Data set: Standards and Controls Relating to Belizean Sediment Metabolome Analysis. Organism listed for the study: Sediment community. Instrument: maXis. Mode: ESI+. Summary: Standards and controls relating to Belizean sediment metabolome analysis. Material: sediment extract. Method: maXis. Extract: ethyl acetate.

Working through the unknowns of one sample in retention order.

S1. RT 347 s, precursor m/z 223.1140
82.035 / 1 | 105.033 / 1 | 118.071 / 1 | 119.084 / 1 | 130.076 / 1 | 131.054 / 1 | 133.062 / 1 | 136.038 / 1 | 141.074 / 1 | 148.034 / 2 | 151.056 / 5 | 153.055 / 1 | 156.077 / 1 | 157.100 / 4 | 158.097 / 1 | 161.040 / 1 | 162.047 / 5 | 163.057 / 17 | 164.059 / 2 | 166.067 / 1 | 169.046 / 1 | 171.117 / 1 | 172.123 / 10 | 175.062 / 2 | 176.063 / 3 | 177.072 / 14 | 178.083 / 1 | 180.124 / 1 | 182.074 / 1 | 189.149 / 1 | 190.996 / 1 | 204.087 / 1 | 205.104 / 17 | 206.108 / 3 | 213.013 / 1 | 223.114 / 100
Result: C13H19OS+; most likely C13H18OS as [M+H]+. No structure assigned. Class: Thiophenols. Estimated probability 0.89.
Peak assignments: 105.033 = C7H5O+ | 119.084 = C9H11+ | 151.056 = C9H11S+ loss of C4H8O | 157.100 = C12H13+ loss of CH6OS | 163.057 = C10H11S+ loss of C3H8O | 171.117 = C13H15+ loss of H4OS | 172.123 = C13H16+• | 176.063 = C11H12S+• | 177.072 = C11H13S+ loss of C2H6O | 205.104 = C13H17S+ loss of H2O | 223.114 = C13H19OS+ (precursor)

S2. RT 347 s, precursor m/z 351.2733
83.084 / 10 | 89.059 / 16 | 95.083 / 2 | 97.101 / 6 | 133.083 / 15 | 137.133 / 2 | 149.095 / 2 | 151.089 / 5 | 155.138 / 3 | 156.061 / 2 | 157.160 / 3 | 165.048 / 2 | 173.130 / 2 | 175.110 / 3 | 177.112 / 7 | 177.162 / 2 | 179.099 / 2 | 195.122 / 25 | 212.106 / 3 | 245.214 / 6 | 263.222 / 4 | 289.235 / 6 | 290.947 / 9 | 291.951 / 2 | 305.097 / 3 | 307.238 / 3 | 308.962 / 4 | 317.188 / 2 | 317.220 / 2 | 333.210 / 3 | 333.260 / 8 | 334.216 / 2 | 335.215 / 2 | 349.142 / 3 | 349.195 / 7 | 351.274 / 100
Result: C18H39O6+; most likely C18H38O6 as [M+H]+. No structure assigned.

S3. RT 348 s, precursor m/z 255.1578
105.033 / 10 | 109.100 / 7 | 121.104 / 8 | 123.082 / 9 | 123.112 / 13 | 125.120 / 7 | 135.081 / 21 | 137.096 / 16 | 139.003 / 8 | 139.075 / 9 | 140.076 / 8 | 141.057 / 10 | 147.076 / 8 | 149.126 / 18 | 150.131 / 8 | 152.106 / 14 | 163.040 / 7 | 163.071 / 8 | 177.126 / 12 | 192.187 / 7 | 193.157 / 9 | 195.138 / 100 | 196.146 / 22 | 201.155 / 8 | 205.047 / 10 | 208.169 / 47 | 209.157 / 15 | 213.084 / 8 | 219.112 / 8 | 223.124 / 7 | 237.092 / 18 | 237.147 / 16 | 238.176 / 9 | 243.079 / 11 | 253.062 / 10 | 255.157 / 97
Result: Tentative composition C14H23O4+. A better scan would help confirm this.

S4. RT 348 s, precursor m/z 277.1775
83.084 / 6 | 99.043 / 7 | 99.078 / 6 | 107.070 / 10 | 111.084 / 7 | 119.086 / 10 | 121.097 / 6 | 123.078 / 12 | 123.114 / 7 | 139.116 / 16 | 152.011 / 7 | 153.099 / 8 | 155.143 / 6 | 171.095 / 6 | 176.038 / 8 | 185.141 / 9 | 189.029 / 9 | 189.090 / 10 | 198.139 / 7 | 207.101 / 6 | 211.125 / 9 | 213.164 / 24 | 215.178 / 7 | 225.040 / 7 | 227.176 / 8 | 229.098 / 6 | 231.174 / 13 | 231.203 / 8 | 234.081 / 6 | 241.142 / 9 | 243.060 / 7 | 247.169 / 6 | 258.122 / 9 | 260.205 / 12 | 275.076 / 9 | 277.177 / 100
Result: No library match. Formula: undetermined. By mass alone: 155.143 C10H19O+, 107.070 C4H11O3+.

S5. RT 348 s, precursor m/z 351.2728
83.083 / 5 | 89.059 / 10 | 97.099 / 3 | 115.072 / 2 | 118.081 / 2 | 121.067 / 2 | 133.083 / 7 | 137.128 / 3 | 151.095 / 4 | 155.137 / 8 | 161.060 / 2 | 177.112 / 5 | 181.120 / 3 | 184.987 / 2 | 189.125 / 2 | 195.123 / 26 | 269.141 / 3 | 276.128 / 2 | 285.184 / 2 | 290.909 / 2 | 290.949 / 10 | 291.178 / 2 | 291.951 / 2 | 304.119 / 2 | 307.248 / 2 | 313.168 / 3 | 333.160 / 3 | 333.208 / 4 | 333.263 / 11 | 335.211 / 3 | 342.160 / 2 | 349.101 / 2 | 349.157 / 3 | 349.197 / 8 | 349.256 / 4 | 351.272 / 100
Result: Tentative composition C18H39O6+. A better scan would help confirm this.

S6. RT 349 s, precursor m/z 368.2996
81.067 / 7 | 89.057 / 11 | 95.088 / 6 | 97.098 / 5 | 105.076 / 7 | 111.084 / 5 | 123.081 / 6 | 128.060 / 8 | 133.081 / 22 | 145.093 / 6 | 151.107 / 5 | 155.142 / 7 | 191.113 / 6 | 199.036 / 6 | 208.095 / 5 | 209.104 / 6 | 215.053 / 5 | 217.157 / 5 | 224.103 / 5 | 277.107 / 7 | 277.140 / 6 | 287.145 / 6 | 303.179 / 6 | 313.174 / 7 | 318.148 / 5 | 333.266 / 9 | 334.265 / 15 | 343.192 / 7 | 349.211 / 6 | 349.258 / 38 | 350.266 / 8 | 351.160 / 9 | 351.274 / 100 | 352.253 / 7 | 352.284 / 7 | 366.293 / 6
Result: Tentative composition C18H42NO6+.

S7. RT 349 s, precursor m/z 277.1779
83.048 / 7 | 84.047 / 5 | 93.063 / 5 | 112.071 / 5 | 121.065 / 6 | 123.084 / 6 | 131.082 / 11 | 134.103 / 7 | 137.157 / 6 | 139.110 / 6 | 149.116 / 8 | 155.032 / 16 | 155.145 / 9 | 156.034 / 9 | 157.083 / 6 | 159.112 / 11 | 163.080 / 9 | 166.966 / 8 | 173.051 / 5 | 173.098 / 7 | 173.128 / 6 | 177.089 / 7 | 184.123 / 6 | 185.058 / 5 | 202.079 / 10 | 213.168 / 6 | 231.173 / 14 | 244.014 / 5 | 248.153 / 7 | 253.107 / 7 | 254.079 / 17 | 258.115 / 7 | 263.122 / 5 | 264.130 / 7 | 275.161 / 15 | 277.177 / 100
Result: Tentative composition C17H25O3+. A better scan would help confirm this.

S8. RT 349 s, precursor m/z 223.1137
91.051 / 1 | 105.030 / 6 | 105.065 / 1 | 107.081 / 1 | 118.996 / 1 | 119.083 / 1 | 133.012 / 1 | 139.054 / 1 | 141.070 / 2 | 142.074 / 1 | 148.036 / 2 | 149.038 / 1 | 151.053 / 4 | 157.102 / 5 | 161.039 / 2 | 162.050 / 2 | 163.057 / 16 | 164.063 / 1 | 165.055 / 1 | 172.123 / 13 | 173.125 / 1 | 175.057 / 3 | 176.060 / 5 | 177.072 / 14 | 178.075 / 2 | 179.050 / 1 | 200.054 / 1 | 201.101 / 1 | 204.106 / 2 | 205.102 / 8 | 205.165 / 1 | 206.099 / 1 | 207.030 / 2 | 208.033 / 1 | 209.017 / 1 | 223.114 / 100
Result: Tentative composition C13H19OS+. This spectrum alone may not be enough to confirm it. Estimated probability 0.59.
Peak assignments: 163.057 = C10H11S+ loss of C3H8O | 172.123 = C13H16+• | 175.057 = C11H11S+ loss of C2H8O | 177.072 = C11H13S+ loss of C2H6O | 205.102 = C13H17S+ loss of H2O | 223.114 = C13H19OS+ (precursor)

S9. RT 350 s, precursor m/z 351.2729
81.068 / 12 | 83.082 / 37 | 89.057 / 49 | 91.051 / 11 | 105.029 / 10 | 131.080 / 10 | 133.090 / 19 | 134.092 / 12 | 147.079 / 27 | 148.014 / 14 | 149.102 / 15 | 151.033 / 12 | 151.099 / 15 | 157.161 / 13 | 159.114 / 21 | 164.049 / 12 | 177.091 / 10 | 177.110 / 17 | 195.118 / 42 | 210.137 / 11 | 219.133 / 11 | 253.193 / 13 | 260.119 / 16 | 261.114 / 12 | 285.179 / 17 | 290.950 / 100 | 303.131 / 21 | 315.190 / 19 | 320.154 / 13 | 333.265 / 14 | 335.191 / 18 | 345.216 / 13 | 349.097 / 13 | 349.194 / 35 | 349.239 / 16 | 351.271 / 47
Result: Tentative composition C18H39O6+. A better scan would help confirm this. Some main peaks are unassigned, so the spectrum may be mixed.

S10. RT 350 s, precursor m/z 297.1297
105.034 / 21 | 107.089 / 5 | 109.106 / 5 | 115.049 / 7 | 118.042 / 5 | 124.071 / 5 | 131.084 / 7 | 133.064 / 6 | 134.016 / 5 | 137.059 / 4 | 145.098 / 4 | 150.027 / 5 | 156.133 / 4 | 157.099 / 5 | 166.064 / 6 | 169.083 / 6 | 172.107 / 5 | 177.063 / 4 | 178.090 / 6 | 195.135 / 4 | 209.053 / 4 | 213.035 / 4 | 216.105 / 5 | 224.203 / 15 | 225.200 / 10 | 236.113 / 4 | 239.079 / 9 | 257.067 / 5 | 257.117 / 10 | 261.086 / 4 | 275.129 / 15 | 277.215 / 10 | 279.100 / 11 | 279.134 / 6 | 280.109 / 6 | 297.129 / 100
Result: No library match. Formula: undetermined. By mass alone: 131.084 C10H11+, 115.049 C4H7N2O2+.

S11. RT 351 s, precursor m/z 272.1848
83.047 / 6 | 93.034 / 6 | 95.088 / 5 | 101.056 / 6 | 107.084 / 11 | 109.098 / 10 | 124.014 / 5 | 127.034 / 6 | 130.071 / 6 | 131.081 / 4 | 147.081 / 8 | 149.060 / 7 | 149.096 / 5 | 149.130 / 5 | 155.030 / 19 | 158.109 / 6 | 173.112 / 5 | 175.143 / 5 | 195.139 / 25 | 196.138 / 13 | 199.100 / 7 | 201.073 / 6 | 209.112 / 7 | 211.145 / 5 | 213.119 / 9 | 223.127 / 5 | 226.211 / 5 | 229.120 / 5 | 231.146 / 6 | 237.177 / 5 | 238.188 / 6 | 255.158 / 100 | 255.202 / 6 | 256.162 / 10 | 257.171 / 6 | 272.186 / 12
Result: Tentative composition C14H26NO4+. Estimated probability 0.81.
Peak assignments: 107.084 = C8H11+ | 255.158 = C14H23O4+ loss of NH3 | 272.186 = C14H26NO4+ (precursor)

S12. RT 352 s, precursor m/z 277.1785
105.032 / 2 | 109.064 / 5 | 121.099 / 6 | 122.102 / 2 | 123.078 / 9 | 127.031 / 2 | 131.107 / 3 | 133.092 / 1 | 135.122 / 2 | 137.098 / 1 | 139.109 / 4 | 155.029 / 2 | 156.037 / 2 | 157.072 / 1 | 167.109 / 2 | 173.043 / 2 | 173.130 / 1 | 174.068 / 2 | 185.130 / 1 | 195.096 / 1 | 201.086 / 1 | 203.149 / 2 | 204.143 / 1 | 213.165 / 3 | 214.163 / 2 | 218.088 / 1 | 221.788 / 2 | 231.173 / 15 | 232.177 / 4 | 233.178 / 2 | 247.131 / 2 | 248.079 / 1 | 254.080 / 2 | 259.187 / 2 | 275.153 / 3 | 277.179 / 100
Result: Tentative composition C17H25O3+.

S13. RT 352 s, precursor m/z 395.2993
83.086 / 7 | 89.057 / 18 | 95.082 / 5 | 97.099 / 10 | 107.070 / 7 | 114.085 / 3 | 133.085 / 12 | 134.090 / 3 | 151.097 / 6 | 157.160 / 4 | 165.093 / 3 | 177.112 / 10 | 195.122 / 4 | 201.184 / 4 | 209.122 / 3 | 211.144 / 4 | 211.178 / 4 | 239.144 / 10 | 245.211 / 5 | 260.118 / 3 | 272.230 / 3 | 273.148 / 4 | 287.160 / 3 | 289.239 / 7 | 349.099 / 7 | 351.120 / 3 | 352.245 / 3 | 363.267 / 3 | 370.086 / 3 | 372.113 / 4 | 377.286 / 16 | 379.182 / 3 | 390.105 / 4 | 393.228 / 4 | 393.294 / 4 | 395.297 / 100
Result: Tentative composition C20H43O7+.

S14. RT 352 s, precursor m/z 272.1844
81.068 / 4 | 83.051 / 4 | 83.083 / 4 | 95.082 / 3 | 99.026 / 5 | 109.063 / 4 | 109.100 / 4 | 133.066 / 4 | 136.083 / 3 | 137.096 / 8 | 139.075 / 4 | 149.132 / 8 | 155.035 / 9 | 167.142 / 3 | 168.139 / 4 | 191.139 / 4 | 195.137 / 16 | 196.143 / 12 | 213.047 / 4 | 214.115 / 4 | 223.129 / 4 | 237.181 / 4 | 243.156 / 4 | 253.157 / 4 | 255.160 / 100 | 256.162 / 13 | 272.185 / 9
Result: Tentative composition C14H26NO4+. A better scan would help confirm this.

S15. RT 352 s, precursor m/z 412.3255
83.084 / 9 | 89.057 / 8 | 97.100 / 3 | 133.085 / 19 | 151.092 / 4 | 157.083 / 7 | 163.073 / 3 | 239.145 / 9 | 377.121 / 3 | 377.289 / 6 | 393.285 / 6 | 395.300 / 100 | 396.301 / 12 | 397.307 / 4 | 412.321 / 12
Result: Tentative composition C20H46NO7+.

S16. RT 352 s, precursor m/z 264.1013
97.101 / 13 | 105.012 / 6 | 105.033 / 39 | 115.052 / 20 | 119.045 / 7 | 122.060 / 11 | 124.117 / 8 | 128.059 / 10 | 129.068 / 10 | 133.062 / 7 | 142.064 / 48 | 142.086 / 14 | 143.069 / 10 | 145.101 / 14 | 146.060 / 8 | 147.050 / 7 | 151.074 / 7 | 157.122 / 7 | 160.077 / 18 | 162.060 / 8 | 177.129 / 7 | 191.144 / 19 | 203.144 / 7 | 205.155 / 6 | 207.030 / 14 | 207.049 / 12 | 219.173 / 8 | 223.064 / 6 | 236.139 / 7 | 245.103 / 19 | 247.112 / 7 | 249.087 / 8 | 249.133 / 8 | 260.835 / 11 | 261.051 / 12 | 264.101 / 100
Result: Tentative composition C17H14NO2+.
